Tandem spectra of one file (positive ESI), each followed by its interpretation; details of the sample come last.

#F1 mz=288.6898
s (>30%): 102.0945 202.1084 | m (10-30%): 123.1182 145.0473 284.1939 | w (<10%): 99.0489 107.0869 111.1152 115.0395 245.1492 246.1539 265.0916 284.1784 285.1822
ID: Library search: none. No confident formula. It comes off at 272 s.

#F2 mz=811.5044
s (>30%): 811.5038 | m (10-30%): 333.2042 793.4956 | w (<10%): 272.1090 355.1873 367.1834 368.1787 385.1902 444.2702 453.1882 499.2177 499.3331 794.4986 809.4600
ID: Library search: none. No confident formula. Mass differences fit H2O to 793.4956. It comes off at 307 s.

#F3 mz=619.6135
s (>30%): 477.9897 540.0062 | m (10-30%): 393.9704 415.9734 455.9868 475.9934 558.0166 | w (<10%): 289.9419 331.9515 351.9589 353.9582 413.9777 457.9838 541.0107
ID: Reads as inorganic or metal-containing ion. It comes off at 474 s.

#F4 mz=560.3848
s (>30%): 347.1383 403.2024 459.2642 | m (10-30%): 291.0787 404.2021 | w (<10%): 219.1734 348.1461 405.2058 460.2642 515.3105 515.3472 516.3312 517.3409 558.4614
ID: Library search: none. Ranked ion formulas (unconfirmed): C35H50N3O3+, score 0.09. It comes off at 496 s.

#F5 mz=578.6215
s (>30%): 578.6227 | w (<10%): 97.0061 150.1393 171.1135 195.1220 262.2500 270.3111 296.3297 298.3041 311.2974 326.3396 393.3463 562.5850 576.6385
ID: Ion formula probably C39H80NO+. This scan alone may not settle the call. It comes off at 579 s.

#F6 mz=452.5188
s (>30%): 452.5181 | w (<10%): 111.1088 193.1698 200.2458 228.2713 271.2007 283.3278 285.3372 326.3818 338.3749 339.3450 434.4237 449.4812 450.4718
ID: Ion formula probably C31H66N+. It comes off at 601 s.

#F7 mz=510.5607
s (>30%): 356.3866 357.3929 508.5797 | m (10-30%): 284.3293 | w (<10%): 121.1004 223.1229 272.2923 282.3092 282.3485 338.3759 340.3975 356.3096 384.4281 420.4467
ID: Ion formula probably C34H72NO+. This scan alone may not settle the call. It comes off at 702 s.

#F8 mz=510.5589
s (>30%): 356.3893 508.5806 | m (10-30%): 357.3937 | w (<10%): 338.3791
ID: Ion formula probably C34H72NO+. This scan alone may not settle the call. It comes off at 723 s.
Peak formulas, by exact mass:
338.3791 C23H48N+
356.3893 C23H50NO+

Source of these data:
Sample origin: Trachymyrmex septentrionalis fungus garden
Mass spectrometer: maXis
Material: fungus garden
Extract: dichloromethane:methanol 2:1
Method: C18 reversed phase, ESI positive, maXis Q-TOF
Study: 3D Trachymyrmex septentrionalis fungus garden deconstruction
